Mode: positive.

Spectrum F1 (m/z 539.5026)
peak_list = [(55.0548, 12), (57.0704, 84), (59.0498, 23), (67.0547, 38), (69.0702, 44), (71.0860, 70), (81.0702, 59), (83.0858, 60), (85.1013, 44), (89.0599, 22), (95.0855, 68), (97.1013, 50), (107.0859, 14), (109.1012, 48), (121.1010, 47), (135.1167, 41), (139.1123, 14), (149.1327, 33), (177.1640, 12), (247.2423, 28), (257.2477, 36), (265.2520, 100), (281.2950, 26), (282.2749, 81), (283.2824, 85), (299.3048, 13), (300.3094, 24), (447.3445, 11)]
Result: The ion is C34H67O4+. This scan alone may not settle the call. RT = 6.0 min.
Fragment ions: 55.0548 C4H7+ | 57.0704 C4H9+ | 59.0498 C3H7O+ | 67.0547 C5H7+ | 69.0702 C5H9+ | 71.0860 C5H11+ | 81.0702 C6H9+ | 83.0858 C6H11+ | 85.1013 C6H13+ | 95.0855 C7H11+ | 97.1013 C7H13+ | 107.0859 C8H11+ | 109.1012 C8H13+ | 121.1010 C9H13+ | 135.1167 C10H15+ | 139.1123 C9H15O+ | 149.1327 C11H17+ | 177.1640 C13H21+ | 247.2423 C18H31+ | 257.2477 C16H33O2+ | 265.2520 C18H33O+

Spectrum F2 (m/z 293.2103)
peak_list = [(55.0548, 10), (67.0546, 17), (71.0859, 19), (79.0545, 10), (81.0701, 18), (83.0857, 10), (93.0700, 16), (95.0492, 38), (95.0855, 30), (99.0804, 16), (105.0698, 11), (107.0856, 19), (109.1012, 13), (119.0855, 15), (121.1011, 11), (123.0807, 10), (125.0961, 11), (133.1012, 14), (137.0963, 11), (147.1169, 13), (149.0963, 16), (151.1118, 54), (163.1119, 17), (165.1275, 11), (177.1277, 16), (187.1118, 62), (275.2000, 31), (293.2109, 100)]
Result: The ion is C18H29O3+. RT = 3.2 min.
Fragment ions: 55.0548 C4H7+ | 67.0546 C5H7+ | 71.0859 C5H11+ | 79.0545 C6H7+ | 81.0701 C6H9+ | 83.0857 C6H11+ | 93.0700 C7H9+ | 95.0492 C6H7O+ | 95.0855 C7H11+ | 99.0804 C6H11O+ | 105.0698 C8H9+ | 107.0856 C8H11+ | 109.1012 C8H13+ | 119.0855 C9H11+ | 121.1011 C9H13+ | 123.0807 C8H11O+ | 125.0961 C8H13O+ | 133.1012 C10H13+ | 137.0963 C9H13O+ | 147.1169 C11H15+ | 149.0963 C10H13O+ | 151.1118 C10H15O+ | 163.1119 C11H15O+ | 165.1275 C11H17O+ | 177.1277 C12H17O+ | 275.2000 C18H27O2+ | 293.2109 C18H29O3+ (precursor)

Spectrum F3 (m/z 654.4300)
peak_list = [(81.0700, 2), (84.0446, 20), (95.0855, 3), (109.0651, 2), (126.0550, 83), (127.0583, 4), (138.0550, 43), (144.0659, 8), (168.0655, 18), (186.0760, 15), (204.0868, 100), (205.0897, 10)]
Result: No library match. Tentative formulas, best first: C32H65NO10P+ (score 0.09, explains 95%). Fragments with one fitting formula: 144.0659 C6H10NO3+, 84.0446 C4H6NO+. Possible markers: 84.0446 (glutamate or glutamine fragment). RT = 3.2 min

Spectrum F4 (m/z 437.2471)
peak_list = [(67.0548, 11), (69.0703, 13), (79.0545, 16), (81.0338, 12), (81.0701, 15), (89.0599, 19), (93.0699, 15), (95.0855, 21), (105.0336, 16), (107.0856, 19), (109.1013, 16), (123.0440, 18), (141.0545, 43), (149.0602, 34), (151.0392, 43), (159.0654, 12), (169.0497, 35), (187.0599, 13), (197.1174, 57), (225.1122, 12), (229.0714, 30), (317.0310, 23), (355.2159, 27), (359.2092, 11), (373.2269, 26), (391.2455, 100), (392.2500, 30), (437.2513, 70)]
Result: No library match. No formula scored well. Fragments with one fitting formula: 109.1013 C8H13+, 107.0856 C8H11+, 95.0855 C7H11+, 93.0699 C7H9+, 89.0599 C4H9O2+, 81.0701 C6H9+, 79.0545 C6H7+, 69.0703 C5H9+, 67.0548 C5H7+. Possible markers: 89.0599 (polyethylene glycol unit). RT = 3.9 min

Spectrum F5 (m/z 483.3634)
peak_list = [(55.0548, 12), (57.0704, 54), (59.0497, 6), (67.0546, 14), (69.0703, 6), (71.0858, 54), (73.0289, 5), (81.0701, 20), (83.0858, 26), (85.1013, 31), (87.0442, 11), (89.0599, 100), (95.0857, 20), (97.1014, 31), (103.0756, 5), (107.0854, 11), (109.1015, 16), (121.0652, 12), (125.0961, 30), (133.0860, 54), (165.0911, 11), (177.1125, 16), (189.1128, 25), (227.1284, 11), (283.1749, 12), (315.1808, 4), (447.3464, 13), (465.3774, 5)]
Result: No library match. No formula scored well. Fragments with one fitting formula: 109.1015 C8H13+, 107.0854 C8H11+, 97.1014 C7H13+, 95.0857 C7H11+, 89.0599 C4H9O2+, 87.0442 C4H7O2+, 85.1013 C6H13+, 83.0858 C6H11+, 81.0701 C6H9+, 73.0289 C3H5O2+, 71.0858 C5H11+, 69.0703 C5H9+, 67.0546 C5H7+, 59.0497 C3H7O+, 57.0704 C4H9+, 55.0548 C4H7+. Possible markers: 89.0599 (polyethylene glycol unit). RT = 5.0 min

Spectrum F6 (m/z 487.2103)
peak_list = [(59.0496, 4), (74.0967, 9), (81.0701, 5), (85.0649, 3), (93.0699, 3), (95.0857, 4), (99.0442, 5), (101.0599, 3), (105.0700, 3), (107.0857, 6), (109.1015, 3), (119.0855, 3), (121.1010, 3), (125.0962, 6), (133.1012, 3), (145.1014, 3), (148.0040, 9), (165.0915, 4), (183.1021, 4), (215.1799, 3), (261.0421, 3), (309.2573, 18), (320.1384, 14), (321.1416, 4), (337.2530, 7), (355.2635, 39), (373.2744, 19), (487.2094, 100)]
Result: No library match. No formula scored well. Fragments with one fitting formula: 145.1014 C11H13+, 133.1012 C10H13+, 121.1010 C9H13+, 119.0855 C9H11+, 109.1015 C8H13+, 107.0857 C8H11+, 105.0700 C8H9+, 95.0857 C7H11+, 93.0699 C7H9+, 81.0701 C6H9+, 74.0967 C4H12N+, 59.0496 C3H7O+. RT = 3.1 min

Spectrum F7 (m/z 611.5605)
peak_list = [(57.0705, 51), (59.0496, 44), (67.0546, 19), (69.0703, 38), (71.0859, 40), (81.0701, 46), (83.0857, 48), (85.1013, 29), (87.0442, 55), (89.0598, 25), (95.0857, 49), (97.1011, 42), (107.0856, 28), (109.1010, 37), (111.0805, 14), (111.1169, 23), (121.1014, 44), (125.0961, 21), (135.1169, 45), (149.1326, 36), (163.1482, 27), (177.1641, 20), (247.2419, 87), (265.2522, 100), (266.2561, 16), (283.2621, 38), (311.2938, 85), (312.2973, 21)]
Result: Ion formula probably C38H75O5+. This ion alone may not settle the call. RT = 5.4 min.
Fragment ions: 57.0705 C4H9+ | 59.0496 C3H7O+ | 67.0546 C5H7+ | 69.0703 C5H9+ | 71.0859 C5H11+ | 81.0701 C6H9+ | 83.0857 C6H11+ | 85.1013 C6H13+ | 87.0442 C4H7O2+ | 95.0857 C7H11+ | 97.1011 C7H13+ | 107.0856 C8H11+ | 109.1010 C8H13+ | 111.0805 C7H11O+ | 111.1169 C8H15+ | 121.1014 C9H13+ | 125.0961 C8H13O+ | 135.1169 C10H15+ | 149.1326 C11H17+ | 163.1482 C12H19+ | 177.1641 C13H21+ | 247.2419 C18H31+ | 265.2522 C18H33O+ | 283.2621 C18H35O2+ | 311.2938 C20H39O2+

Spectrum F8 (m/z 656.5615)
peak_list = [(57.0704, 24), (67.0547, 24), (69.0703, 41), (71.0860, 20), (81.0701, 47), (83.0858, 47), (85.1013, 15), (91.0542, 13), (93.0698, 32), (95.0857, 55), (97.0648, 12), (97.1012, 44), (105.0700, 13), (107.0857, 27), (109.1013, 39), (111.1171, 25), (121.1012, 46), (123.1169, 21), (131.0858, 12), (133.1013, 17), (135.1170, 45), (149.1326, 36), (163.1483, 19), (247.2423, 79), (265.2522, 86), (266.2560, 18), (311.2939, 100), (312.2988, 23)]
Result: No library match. Tentative formulas, best first: C42H74NO4+ (score 0.55, explains 96%). Assuming C42H74NO4+: main product ions: 311.2939 C20H39O2+, 265.2522 C18H33O+, 247.2423 C18H31+, 163.1483 C12H19+, 149.1326 C11H17+, 135.1170 C10H15+, 133.1013 C10H13+, 131.0858 C10H11+, 123.1169 C9H15+, 121.1012 C9H13+, 111.1171 C8H15+, 109.1013 C8H13+, 107.0857 C8H11+, 105.0700 C8H9+, 97.1012 C7H13+, 97.0648 C6H9O+, 95.0857 C7H11+, 93.0698 C7H9+, 91.0542 C7H7+, 85.1013 C6H13+, 83.0858 C6H11+, 81.0701 C6H9+, 71.0860 C5H11+, 69.0703 C5H9+, 67.0547 C5H7+, 57.0704 C4H9+. RT = 6.0 min

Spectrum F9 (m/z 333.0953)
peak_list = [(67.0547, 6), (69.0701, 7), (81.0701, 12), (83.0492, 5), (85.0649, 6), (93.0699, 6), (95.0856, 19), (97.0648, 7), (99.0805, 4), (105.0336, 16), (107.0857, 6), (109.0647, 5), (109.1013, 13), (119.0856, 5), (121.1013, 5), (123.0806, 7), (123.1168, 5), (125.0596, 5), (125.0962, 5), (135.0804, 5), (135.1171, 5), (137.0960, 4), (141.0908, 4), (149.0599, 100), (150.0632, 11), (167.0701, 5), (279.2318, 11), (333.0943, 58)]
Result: Ion formula probably C15H18NaO7+. RT = 2.8 min.
Fragment ions: 67.0547 C5H7+ | 69.0701 C5H9+ | 81.0701 C6H9+ | 83.0492 C5H7O+ | 85.0649 C5H9O+ | 93.0699 C7H9+ | 95.0856 C7H11+ | 97.0648 C6H9O+ | 99.0805 C6H11O+ | 105.0336 C7H5O+ | 107.0857 C8H11+ | 109.0647 C7H9O+ | 109.1013 C8H13+ | 119.0856 C9H11+ | 121.1013 C9H13+ | 123.0806 C8H11O+ | 123.1168 C9H15+ | 125.0596 C7H9O2+ | 125.0962 C8H13O+ | 135.0804 C9H11O+ | 135.1171 C10H15+ | 137.0960 C9H13O+ | 141.0908 C8H13O2+ | 149.0599 C9H9O2+ | 167.0701 C9H11O3+ | 333.0943 C15H18NaO7+ (precursor)

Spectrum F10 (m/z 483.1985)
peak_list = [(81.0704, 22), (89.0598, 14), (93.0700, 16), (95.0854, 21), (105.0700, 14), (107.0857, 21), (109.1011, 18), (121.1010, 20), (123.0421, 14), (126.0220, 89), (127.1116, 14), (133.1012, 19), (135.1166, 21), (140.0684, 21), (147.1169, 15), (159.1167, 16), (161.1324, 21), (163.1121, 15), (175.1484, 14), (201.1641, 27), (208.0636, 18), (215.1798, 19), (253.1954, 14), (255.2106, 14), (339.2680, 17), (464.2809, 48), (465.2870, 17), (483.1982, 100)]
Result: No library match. No formula scored well. Fragments with one fitting formula: 161.1324 C12H17+, 159.1167 C12H15+, 147.1169 C11H15+, 135.1166 C10H15+, 133.1012 C10H13+, 121.1010 C9H13+, 109.1011 C8H13+, 107.0857 C8H11+, 105.0700 C8H9+, 95.0854 C7H11+, 93.0700 C7H9+, 89.0598 C4H9O2+, 81.0704 C6H9+. Possible markers: 89.0598 (polyethylene glycol unit). RT = 2.7 min

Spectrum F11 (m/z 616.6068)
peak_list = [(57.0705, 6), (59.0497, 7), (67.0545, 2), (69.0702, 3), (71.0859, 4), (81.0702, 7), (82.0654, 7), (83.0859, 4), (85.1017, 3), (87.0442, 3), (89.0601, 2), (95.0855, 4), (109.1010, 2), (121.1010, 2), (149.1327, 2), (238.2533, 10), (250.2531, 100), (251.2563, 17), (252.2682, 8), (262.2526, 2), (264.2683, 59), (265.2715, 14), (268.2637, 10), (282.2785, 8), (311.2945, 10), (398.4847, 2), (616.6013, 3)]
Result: Tentatively the lipid Cer 41:2;O2 (C41H79NO3, [M+H-H2O]+). RT = 5.8 min.
Fragment ions: 57.0705 C4H9+ | 59.0497 C3H7O+ | 81.0702 C6H9+ | 82.0654 C5H8N+ | 238.2533 C16H32N+ | 250.2531 C17H32N+ | 252.2682 C17H34N+ | 264.2683 C18H34N+ | 268.2637 C17H34NO+ | 282.2785 C18H36NO+ | 311.2945 C20H39O2+ | 616.6013 C41H78NO2+ (precursor)

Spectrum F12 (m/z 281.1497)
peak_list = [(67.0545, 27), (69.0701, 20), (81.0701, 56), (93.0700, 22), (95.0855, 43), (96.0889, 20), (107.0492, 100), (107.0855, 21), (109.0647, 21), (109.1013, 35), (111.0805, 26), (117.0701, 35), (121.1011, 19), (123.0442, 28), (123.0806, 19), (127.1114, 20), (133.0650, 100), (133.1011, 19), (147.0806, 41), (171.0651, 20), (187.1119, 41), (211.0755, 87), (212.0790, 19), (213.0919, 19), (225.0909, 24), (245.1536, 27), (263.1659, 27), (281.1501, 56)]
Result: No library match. No formula scored well. Fragments with one fitting formula: 133.1011 C10H13+, 121.1011 C9H13+, 117.0701 C9H9+, 109.1013 C8H13+, 107.0855 C8H11+, 95.0855 C7H11+, 93.0700 C7H9+, 81.0701 C6H9+, 69.0701 C5H9+, 67.0545 C5H7+. RT = 3.3 min

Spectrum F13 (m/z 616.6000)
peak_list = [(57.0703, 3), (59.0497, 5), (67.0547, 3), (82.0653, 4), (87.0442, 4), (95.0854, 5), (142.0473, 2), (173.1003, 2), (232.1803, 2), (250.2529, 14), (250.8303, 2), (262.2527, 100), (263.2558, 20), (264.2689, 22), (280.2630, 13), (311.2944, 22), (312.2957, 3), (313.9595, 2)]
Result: Tentatively the lipid Cer 41:2;O2 (C41H79NO3, [M+H-H2O]+). RT = 6.0 min.
Fragment ions: 59.0497 C3H7O+ | 95.0854 C7H11+ | 250.2529 C17H32N+ | 262.2527 C18H32N+ | 264.2689 C18H34N+ | 280.2630 C18H34NO+ | 311.2944 C20H39O2+

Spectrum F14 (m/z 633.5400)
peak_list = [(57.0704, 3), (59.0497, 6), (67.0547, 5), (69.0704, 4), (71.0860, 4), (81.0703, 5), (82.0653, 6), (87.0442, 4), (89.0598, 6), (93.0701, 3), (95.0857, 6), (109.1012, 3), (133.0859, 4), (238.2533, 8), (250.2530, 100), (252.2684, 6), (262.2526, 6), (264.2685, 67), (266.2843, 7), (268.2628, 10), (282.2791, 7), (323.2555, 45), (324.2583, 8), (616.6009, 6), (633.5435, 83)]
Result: Ion formula probably C38H74NaO5+. This ion alone may not settle the call. Some main peaks are unassigned, so the spectrum may be mixed. RT = 5.6 min

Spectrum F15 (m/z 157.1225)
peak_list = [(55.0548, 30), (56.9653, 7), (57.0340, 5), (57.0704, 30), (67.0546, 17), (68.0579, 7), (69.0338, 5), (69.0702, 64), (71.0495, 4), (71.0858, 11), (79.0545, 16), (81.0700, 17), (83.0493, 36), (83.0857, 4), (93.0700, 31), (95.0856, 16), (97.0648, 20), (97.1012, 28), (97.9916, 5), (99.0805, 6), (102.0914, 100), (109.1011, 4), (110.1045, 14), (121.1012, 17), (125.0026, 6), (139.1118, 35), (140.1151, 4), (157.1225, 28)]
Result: Likely formula C9H16O2 ([M+H]+, ion C9H17O2+). RT = 3.2 min.
Fragment ions: 55.0548 C4H7+ | 57.0340 C3H5O+ | 57.0704 C4H9+ | 67.0546 C5H7+ | 69.0338 C4H5O+ | 69.0702 C5H9+ | 71.0495 C4H7O+ | 71.0858 C5H11+ | 79.0545 C6H7+ | 81.0700 C6H9+ | 83.0493 C5H7O+ | 83.0857 C6H11+ | 93.0700 C7H9+ | 95.0856 C7H11+ | 97.0648 C6H9O+ | 97.1012 C7H13+ | 99.0805 C6H11O+ | 109.1011 C8H13+ | 121.1012 C9H13+ | 139.1118 C9H15O+ | 157.1225 C9H17O2+ (precursor)

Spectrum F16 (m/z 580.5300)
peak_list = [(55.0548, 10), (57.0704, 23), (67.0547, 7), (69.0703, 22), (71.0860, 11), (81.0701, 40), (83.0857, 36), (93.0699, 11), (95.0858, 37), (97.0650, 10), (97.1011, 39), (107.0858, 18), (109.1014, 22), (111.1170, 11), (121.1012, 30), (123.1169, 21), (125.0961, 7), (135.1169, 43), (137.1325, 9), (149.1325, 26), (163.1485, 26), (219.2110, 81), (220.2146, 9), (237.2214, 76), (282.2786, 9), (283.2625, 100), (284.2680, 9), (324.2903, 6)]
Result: Ion formula probably C36H70NO4+. RT = 6.0 min.
Fragment ions: 55.0548 C4H7+ | 57.0704 C4H9+ | 67.0547 C5H7+ | 69.0703 C5H9+ | 71.0860 C5H11+ | 81.0701 C6H9+ | 83.0857 C6H11+ | 93.0699 C7H9+ | 95.0858 C7H11+ | 97.0650 C6H9O+ | 97.1011 C7H13+ | 107.0858 C8H11+ | 109.1014 C8H13+ | 111.1170 C8H15+ | 121.1012 C9H13+ | 123.1169 C9H15+ | 125.0961 C8H13O+ | 135.1169 C10H15+ | 137.1325 C10H17+ | 149.1325 C11H17+ | 163.1485 C12H19+ | 219.2110 C16H27+ | 237.2214 C16H29O+ | 282.2786 C18H36NO+ | 283.2625 C18H35O2+ | 324.2903 C20H38NO2+

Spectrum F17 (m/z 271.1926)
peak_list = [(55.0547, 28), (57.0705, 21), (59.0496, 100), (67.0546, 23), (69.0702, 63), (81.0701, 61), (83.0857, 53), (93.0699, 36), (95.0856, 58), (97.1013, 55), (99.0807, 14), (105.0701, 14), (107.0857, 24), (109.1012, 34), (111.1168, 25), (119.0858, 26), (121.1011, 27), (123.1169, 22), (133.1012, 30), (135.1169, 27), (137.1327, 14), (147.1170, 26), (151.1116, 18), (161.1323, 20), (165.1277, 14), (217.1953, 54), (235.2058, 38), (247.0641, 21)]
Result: Likely formula C15H26O4 ([M+H]+, ion C15H27O4+). RT = 3.2 min.
Fragment ions: 55.0547 C4H7+ | 57.0705 C4H9+ | 59.0496 C3H7O+ | 67.0546 C5H7+ | 69.0702 C5H9+ | 81.0701 C6H9+ | 83.0857 C6H11+ | 93.0699 C7H9+ | 95.0856 C7H11+ | 97.1013 C7H13+ | 99.0807 C6H11O+ | 105.0701 C8H9+ | 107.0857 C8H11+ | 109.1012 C8H13+ | 111.1168 C8H15+ | 119.0858 C9H11+ | 121.1011 C9H13+ | 123.1169 C9H15+ | 133.1012 C10H13+ | 135.1169 C10H15+ | 137.1327 C10H17+ | 147.1170 C11H15+ | 151.1116 C10H15O+ | 161.1323 C12H17+ | 165.1277 C11H17O+

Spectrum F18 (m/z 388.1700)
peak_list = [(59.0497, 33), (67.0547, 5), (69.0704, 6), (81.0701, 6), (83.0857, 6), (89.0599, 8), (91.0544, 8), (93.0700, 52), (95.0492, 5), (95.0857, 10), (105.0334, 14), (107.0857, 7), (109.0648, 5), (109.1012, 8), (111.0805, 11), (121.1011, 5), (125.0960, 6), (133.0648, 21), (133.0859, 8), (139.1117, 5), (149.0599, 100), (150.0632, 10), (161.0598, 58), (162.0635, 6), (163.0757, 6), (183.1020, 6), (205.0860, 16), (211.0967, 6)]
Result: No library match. No formula scored well. Fragments with one fitting formula: 109.1012 C8H13+, 107.0857 C8H11+, 95.0857 C7H11+, 93.0700 C7H9+, 91.0544 C7H7+, 89.0599 C4H9O2+, 83.0857 C6H11+, 81.0701 C6H9+, 69.0704 C5H9+, 67.0547 C5H7+, 59.0497 C3H7O+. RT = 3.7 min

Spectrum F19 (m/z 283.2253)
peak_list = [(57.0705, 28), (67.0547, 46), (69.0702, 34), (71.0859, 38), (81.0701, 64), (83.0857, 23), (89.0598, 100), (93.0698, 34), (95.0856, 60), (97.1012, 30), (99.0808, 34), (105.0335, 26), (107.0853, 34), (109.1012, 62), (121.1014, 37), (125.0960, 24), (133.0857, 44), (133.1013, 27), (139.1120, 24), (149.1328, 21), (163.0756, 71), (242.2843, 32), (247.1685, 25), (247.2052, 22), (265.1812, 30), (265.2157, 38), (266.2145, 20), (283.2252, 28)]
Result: Ion formula probably C17H31O3+. RT = 3.6 min.
Fragment ions: 57.0705 C4H9+ | 67.0547 C5H7+ | 69.0702 C5H9+ | 71.0859 C5H11+ | 81.0701 C6H9+ | 83.0857 C6H11+ | 93.0698 C7H9+ | 95.0856 C7H11+ | 97.1012 C7H13+ | 99.0808 C6H11O+ | 105.0335 C7H5O+ | 107.0853 C8H11+ | 109.1012 C8H13+ | 121.1014 C9H13+ | 125.0960 C8H13O+ | 133.1013 C10H13+ | 139.1120 C9H15O+ | 149.1328 C11H17+ | 247.2052 C17H27O+ | 265.2157 C17H29O2+ | 283.2252 C17H31O3+ (precursor)

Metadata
Source: Homo sapiens
Instrument: Q Exactive
Time: day 5
Method: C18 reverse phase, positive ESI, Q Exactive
Extract: ethanol-water (9:1)
Material: feces
Keywords: SEED, untargeted metabolomics, fecal
Accession: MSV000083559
